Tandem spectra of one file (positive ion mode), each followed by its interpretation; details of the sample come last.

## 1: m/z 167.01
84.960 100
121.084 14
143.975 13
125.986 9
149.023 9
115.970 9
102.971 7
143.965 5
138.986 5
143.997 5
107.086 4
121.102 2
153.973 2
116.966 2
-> Likely inorganic or metal-containing ion. (p = 0.80). Retention time: 2.0 min.

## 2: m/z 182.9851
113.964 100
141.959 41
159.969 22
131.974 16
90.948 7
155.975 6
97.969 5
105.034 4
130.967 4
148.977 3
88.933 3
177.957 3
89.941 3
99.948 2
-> Likely inorganic or metal-containing ion. (p = 0.80). Retention time: 2.0 min.

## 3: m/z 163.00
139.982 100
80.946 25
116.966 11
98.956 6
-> Likely inorganic or metal-containing ion. (p = 0.80). Retention time: 2.0 min.

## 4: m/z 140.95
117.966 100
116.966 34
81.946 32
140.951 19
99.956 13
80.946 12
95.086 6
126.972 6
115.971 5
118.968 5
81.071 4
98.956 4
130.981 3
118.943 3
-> Likely inorganic or metal-containing ion. (p = 0.80). Retention time: 2.0 min.

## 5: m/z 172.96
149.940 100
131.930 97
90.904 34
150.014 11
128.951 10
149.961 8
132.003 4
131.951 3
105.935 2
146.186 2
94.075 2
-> Likely inorganic or metal-containing ion. (p = 0.80). Retention time: 2.1 min.

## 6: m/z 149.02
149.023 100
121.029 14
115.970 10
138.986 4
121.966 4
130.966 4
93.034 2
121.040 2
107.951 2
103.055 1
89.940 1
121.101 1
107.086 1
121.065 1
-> By mass alone: 93.034 C6H5O+. No confident formula. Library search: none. Retention time: 2.1 min.

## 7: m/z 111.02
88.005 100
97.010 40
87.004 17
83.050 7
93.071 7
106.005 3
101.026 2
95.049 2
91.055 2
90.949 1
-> No confident formula. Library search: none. Retention time: 2.1 min.

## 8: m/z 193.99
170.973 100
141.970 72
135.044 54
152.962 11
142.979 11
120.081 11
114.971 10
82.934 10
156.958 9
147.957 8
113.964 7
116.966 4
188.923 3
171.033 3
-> Likely inorganic or metal-containing ion. (p = 0.80). Retention time: 2.1 min.

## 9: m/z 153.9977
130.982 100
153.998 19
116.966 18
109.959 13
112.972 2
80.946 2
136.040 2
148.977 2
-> Likely inorganic or metal-containing ion. (p = 0.80). Retention time: 2.1 min.

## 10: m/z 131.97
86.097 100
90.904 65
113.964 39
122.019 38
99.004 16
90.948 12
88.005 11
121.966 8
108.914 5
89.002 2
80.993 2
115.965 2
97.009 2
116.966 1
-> Likely inorganic or metal-containing ion. (p = 0.80). Retention time: 2.1 min.

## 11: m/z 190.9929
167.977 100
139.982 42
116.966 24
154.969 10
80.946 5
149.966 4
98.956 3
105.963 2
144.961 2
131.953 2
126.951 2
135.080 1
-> Likely inorganic or metal-containing ion. (p = 0.80). Retention time: 2.2 min.

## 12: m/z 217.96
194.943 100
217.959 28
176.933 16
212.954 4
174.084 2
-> Likely inorganic or metal-containing ion. (p = 0.80). Retention time: 2.2 min.

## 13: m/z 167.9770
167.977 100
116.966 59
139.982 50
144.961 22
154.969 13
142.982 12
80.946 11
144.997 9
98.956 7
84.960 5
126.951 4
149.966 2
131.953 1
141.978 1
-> Likely inorganic or metal-containing ion. (p = 0.80). Retention time: 2.2 min.

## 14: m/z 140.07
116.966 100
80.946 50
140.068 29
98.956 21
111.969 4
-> Likely inorganic or metal-containing ion. (p = 0.80). Retention time: 2.3 min.

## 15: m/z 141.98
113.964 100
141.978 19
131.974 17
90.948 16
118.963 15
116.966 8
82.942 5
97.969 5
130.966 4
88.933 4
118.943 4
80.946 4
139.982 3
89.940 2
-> Likely inorganic or metal-containing ion. (p = 0.80). Retention time: 2.3 min.

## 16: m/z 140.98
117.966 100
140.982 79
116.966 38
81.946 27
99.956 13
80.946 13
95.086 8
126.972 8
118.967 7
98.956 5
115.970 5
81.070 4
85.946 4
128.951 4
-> Likely inorganic or metal-containing ion. (p = 0.80). Retention time: 2.3 min.

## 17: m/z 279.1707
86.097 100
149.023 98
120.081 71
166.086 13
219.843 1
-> By mass alone: 120.081 C8H10N+, 86.097 C5H12N+. No confident formula. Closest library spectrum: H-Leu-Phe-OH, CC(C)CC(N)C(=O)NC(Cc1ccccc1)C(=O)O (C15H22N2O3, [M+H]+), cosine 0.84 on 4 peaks; too weak to name it. Retention time: 2.3 min.

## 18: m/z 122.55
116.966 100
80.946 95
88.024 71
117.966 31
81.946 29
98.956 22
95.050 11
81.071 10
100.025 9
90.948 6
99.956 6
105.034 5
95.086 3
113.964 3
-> No confident formula. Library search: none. Retention time: 2.3 min.

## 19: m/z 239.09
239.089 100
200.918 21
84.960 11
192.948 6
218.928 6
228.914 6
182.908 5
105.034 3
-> Likely inorganic or metal-containing ion. (p = 0.80). Retention time: 2.3 min.

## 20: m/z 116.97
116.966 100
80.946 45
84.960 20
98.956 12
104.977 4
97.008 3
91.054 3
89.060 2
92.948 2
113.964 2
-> Likely inorganic or metal-containing ion. (p = 0.80). Retention time: 2.3 min.

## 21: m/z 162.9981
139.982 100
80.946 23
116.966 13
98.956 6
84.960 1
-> Likely inorganic or metal-containing ion. (p = 0.80). Retention time: 2.3 min.

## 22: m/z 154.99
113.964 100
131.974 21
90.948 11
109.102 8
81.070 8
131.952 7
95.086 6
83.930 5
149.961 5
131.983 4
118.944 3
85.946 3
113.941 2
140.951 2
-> Probably not a sample metabolite as such: iron adduct ion, FeC4H7N2O+. (p = 0.92). Retention time: 2.4 min.

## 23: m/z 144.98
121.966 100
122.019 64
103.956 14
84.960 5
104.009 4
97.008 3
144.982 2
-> Likely inorganic or metal-containing ion. (p = 0.80). Retention time: 2.4 min.

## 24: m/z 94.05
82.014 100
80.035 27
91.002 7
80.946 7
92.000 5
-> Probably not a sample metabolite as such: magnesium adduct ion, MgC4H8N+. (p = 0.63). Retention time: 2.4 min.

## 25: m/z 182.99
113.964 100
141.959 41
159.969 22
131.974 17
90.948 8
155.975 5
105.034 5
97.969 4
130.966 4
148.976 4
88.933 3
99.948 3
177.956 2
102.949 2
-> Likely inorganic or metal-containing ion. (p = 0.80). Retention time: 2.4 min.

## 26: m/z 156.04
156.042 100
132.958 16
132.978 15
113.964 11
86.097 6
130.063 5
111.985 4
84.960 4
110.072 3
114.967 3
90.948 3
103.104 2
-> Likely inorganic or metal-containing ion. This scan alone may not settle the call. (p = 0.78). Retention time: 2.4 min.

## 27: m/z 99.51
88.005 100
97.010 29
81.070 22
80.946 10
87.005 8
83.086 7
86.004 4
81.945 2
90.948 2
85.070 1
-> No confident formula. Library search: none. Retention time: 2.4 min.

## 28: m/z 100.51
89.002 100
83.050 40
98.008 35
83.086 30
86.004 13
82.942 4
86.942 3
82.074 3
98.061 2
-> No confident formula. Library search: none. Retention time: 2.4 min.

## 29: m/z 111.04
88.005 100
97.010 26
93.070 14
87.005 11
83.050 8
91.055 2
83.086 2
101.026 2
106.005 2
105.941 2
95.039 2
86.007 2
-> No confident formula. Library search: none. Retention time: 2.5 min.

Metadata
MS platform: Q Exactive
Preparation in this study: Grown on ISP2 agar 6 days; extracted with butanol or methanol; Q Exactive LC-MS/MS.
Time: 6 days
Run type: medium control
Strain: J1074
Medium: ISP2 agar
Dataset: Streptomyces albus J1074
